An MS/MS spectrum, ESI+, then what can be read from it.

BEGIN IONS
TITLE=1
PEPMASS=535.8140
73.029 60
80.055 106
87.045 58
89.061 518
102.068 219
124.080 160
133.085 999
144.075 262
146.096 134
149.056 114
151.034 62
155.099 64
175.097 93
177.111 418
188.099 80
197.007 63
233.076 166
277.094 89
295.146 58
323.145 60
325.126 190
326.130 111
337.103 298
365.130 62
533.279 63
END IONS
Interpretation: Small ions: 144.075 C5H10N3O2+, 89.061 C4H9O2+, 87.045 C4H7O2+, 73.029 C3H5O2+. Commonly read as 89.061 (polyethylene glycol unit), though other structures fit. RT 4.0 min.

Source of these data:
Source: Homo sapiens
Acquired on: maXis
Study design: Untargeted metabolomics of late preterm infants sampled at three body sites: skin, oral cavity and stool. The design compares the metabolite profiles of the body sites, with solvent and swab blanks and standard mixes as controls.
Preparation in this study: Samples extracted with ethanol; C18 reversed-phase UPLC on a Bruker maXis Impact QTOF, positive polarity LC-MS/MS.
Material: skin swab
Clinical group: healthy late preterm infant
Method: C18 RP-UPLC maXis Impact positive mode
